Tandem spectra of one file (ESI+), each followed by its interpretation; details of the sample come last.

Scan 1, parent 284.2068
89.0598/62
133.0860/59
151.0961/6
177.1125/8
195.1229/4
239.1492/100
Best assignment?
Tentatively 3,6,9,12,15-Pentaoxaheptadecan-1-ol, CCOCCOCCOCCOCCOCCO (C12H26O6, [M+NH4]+). Class: Organooxygen compounds. RT 2.4 min.
Peak assignments: 239.1492: C10H23O6+; 195.1229: C8H19O5+; 151.0961: C6H15O4+; 133.0860: C6H13O3+; 89.0598: C4H9O2+
Chance of each structure for C12H26O6 [M+NH4]+: 3,6,9,12,15-Pentaoxaheptadecan-1-ol, CCOCCOCCOCCOCCOCCO, p=0.55; not listed, p=0.45

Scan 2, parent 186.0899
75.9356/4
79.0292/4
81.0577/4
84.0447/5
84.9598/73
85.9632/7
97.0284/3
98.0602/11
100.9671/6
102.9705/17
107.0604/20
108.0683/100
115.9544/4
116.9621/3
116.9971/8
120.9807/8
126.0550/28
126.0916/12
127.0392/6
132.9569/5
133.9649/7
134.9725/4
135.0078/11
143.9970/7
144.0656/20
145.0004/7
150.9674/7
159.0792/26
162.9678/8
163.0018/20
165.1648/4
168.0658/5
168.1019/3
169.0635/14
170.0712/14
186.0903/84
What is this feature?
Precursor loses NH3 to 169.0635, HCN to 159.0792. Fragments with one fitting formula: 170.0712 C10H8N3+, 127.0392 C6H7O3+, 98.0602 C5H8NO+. RT 2.5 min.

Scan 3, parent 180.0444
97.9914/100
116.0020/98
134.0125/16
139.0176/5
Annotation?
Likely calcium adduct ion: CaC6H10N3O+. RT 2.6 min.

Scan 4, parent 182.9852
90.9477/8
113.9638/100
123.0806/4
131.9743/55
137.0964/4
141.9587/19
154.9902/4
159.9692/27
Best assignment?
Likely iron adduct ion: FeC5H7N2O2+. A better scan would help confirm this. RT 2.4 min.

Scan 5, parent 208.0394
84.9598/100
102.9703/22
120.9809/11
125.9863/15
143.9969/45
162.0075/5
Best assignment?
Likely calcium adduct ion: CaC7H10N3O2+. RT 2.6 min.

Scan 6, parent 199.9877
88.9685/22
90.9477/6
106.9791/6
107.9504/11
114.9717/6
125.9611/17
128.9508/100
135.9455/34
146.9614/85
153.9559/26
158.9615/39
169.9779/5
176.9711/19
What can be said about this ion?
Likely inorganic or metal-containing ion. RT 2.6 min.

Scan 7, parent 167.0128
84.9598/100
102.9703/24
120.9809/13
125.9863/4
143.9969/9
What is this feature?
Likely inorganic or metal-containing ion. RT 2.5 min.

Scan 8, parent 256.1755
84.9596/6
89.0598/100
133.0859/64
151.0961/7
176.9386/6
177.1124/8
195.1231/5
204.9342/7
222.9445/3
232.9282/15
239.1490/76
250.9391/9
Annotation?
[M+NH4]+ of C10H22O6, probably pentaethylene glycol, OCCOCCOCCOCCOCCO. Class: Organooxygen compounds. RT 2.5 min.
Peak assignments: 239.1490: C10H23O6+; 195.1231: C8H19O5+ (*OCCOCCOCCOCCO); 177.1124: C8H17O4+ (*CCOCCOCCOCCO); 151.0961: C6H15O4+ (*OCCOCCOCCO); 133.0859: C6H13O3+ (*CCOCCOCCO); 89.0598: C4H9O2+ (*CCOCCO)
Chance of each structure for C10H22O6 [M+NH4]+: pentaethylene glycol, OCCOCCOCCOCCOCCO, p=0.90; not listed, p=0.10

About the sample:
MS platform: Q Exactive
Run type: blank
Title: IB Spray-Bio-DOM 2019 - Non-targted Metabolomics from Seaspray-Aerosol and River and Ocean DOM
